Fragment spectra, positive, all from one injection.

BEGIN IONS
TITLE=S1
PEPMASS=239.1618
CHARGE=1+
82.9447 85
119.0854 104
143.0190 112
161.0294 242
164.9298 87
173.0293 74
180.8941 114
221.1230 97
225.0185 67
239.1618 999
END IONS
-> Ion formula probably C12H24NaO3+. Another ion of the same compound would help confirm this. It comes off at 4.8 min.

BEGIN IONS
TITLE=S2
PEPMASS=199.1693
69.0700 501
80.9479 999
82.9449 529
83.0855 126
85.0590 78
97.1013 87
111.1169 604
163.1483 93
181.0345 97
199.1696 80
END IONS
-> Composition C12H23O2+; not identified further. It comes off at 4.8 min.

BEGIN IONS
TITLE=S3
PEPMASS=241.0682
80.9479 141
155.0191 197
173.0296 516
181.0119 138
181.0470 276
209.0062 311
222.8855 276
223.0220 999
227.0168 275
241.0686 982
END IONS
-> Composition C9H14NaO6+; not identified further. It comes off at 4.8 min.

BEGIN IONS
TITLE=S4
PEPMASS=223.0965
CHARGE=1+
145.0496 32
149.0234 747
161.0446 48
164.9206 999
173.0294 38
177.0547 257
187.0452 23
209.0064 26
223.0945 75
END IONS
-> Composition C12H15O4+; not identified further. It comes off at 4.8 min.
Assigned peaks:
149.0234: C8H5O3+ loss of C4H10O
177.0547: C10H9O3+ loss of C2H6O
223.0945: precursor

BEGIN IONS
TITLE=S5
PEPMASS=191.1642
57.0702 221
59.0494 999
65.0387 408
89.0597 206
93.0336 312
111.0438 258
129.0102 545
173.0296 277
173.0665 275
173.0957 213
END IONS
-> Likely formula C10H22O3 ([M+H]+, ion C10H23O3+). It comes off at 4.8 min.

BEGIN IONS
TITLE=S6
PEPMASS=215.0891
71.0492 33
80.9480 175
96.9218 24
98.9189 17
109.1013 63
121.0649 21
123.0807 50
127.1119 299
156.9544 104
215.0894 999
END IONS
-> Ion formula probably C8H16NaO5+. The call may need more than this one scan. It comes off at 4.9 min.
Assigned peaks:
71.0492: C4H7O+
121.0649: C8H9O+ loss of H7NaO4
123.0807: C8H11O+ loss of H5NaO4
215.0894: precursor

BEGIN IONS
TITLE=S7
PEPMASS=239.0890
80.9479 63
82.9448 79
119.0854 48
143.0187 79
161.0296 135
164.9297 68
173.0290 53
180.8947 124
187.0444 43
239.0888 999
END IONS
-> Ion formula probably C10H16NaO5+. Another ion of the same compound would help confirm this. It comes off at 4.9 min.

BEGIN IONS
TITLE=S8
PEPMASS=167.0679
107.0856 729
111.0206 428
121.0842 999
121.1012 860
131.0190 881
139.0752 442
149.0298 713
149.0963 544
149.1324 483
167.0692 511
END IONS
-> Ion formula probably C7H12NaO3+. Another ion of the same compound would help confirm this. It comes off at 4.9 min.

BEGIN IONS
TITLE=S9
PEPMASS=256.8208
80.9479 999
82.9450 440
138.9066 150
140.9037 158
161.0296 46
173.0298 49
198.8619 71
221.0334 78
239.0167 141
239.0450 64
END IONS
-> Likely inorganic or metal-containing ion. It comes off at 4.9 min.

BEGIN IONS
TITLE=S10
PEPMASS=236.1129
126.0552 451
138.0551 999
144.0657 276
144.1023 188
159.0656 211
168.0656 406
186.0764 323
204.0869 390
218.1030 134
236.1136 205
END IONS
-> [M+H]+ of C9H17NO6; a weak lead is Methyl 2-acetamido-2-deoxy-glucopyranoside, COC1OC(CO)C(O)C(O)C1NC(C)=O or something close to it. Likely class: Organooxygen compounds. It comes off at 4.9 min.
Assigned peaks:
126.0552: C6H8NO2+
138.0551: C7H8NO2+ loss of C2H10O4
144.0657: C6H10NO3+ loss of C3H8O3
144.1023: C7H14NO2+ loss of C2H4O4
159.0656: C7H11O4+ loss of C2H7NO2
168.0656: C8H10NO3+ loss of CH8O3
186.0764: C8H12NO4+ loss of CH6O2
204.0869: C8H14NO5+ loss of CH4O
218.1030: C9H16NO5+ loss of H2O
236.1136: precursor
Chance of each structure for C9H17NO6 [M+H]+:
COC1C(O)C(CO)OC(O)C1NC(C)=O: 0.13
Methyl 2-acetamido-2-deoxy-glucopyranoside, COC1OC(CO)C(O)C(O)C1NC(C)=O: 0.10
other: 0.77

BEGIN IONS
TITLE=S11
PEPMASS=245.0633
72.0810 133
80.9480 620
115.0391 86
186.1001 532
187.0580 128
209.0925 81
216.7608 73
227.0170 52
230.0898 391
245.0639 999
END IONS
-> Fragments with one fitting formula: 115.0391 C5H7O3+. Formula: undetermined. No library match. It comes off at 4.9 min.

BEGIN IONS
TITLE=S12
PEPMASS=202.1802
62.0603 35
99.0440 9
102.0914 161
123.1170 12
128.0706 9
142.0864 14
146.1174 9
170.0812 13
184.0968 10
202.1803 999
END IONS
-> [M+H]+ of C11H23NO2, probably 4-Hydroxy-1-(2-hydroxyethyl)-2,2,6,6-tetramethylpiperidine, CC1(C)CC(O)CC(C)(C)N1CCO. Likely class: Piperidines. It comes off at 4.9 min.
Assigned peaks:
62.0603: C2H8NO+
99.0440: C5H7O2+
102.0914: C5H12NO+
123.1170: C9H15+ loss of C2H9NO2
146.1174: C7H16NO2+ loss of C4H8
202.1803: precursor
Chance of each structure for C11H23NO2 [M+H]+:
4-Hydroxy-1-(2-hydroxyethyl)-2,2,6,6-tetramethylpiperidine, CC1(C)CC(O)CC(C)(C)N1CCO: 0.75
1-(2-hydroxyethyl)-2,2,5,6-tetramethylpiperidin-4-ol, CC1C(O)CC(C)(C)N(CCO)C1C: 0.04
1-(2-hydroxyethyl)-2,2,5,5-tetramethylpiperidin-4-ol, CC1(C)CN(CCO)C(C)(C)CC1O: 0.04
other: 0.17

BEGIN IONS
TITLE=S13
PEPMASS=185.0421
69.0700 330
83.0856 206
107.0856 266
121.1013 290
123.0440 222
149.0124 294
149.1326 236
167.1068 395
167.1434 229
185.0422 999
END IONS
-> Composition C6H10NaO5+; not identified further. It comes off at 4.9 min.

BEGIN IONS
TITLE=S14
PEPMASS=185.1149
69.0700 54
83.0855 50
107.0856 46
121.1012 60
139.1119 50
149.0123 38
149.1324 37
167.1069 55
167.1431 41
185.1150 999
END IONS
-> Ion formula probably C8H18NaO3+. A better scan would help confirm this. It comes off at 4.9 min.

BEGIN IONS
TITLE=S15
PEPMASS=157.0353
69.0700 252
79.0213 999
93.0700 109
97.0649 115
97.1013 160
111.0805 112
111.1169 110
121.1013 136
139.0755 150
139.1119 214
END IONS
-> Ion formula probably C4H13O2S2+. Much of the strong signal is not assigned to this ion. It comes off at 4.9 min.

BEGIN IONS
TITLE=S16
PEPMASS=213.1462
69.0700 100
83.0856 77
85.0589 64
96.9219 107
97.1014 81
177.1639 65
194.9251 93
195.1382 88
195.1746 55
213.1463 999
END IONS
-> Formula: undetermined. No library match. It comes off at 4.9 min.

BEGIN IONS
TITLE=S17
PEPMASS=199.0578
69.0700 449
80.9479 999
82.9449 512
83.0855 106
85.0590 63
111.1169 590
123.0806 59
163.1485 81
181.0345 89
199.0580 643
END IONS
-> Ion formula probably C7H12NaO5+. Much of the strong signal is not assigned to this ion. It comes off at 4.9 min.

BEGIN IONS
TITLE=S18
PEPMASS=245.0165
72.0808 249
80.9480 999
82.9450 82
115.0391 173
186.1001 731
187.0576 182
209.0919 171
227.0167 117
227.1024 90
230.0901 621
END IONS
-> Formula: undetermined. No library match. It comes off at 4.9 min.

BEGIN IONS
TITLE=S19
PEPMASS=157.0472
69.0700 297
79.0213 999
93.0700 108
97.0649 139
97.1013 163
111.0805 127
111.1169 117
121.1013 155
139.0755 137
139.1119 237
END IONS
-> Ion formula probably C5H10NaO4+. Much of the strong signal is not assigned to this ion. It comes off at 4.9 min.

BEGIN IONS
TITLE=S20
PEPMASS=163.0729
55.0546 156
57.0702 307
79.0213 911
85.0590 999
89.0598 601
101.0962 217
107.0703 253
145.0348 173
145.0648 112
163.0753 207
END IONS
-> Likely formula C10H10O2 ([M+H]+, ion C10H11O2+). Much of the strong signal is not assigned to this ion. It comes off at 5.0 min.

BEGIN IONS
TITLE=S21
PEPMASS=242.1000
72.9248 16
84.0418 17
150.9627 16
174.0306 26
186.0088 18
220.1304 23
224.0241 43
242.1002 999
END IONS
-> Composition C9H17NNaO5+; not identified further. Another ion of the same compound would help confirm this. It comes off at 5.0 min.

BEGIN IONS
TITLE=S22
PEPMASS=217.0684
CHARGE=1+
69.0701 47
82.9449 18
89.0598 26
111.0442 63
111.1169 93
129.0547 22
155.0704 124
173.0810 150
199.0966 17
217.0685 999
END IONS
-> Ion formula probably C7H14NaO6+. Possibly formed in the source. It comes off at 5.0 min.

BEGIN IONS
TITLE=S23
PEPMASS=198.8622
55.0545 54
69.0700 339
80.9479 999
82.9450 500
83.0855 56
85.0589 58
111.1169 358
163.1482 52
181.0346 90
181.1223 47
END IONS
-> Formula: undetermined. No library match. It comes off at 5.0 min.

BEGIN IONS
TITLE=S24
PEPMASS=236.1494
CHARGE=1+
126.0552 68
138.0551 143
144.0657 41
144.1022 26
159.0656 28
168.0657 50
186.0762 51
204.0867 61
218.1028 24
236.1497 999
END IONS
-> Ion formula probably C10H22NO5+. The call may need more than this one scan. It comes off at 5.0 min.
Assigned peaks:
126.0552: C6H8NO2+
138.0551: C7H8NO2+ loss of C3H14O3
144.1022: C7H14NO2+ loss of C3H8O3
159.0656: C7H11O4+ loss of C3H11NO
236.1497: precursor
Chance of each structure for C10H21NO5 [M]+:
C[N+](C)(C)C(CCOCC(O)CO)C(=O)[O-]: 0.29
other: 0.71

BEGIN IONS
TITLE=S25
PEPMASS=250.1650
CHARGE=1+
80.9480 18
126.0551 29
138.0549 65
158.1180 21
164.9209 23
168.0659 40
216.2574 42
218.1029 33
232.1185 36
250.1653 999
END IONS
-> Fragments with one fitting formula: 158.1180 C8H16NO2+. Formula: undetermined. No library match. It comes off at 5.0 min.

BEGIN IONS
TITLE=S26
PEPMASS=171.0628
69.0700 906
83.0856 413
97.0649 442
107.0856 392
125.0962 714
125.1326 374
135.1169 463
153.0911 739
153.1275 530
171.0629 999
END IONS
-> Likely formula C6H12O4 ([M+Na]+, ion C6H12NaO4+). It comes off at 5.0 min.

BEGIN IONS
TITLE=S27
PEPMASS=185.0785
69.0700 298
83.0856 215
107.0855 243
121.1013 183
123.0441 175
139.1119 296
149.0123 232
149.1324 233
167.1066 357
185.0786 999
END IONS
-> Ion formula probably C7H14NaO4+. It comes off at 5.0 min.

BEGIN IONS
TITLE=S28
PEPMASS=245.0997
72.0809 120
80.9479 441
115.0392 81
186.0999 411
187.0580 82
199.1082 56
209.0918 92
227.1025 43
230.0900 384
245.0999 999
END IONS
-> Fragments with one fitting formula: 72.0809 C4H10N+. Formula: undetermined. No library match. It comes off at 5.0 min.

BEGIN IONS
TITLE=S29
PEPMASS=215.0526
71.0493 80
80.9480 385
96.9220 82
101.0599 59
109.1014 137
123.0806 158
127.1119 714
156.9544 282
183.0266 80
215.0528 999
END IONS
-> Ion formula probably C7H12NaO6+. It comes off at 5.0 min.

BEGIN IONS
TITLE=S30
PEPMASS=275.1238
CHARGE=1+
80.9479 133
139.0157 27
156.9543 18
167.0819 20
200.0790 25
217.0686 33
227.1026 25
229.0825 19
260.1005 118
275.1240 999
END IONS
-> Likely formula C11H18N2O6 ([M+H]+, ion C11H19N2O6+). It comes off at 5.0 min.

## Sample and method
Source given for the study: environmental samples
Extract: PPL solid-phase extraction
Method: laboratory 24
Material: algae extract 5% in marine DOM
Dataset: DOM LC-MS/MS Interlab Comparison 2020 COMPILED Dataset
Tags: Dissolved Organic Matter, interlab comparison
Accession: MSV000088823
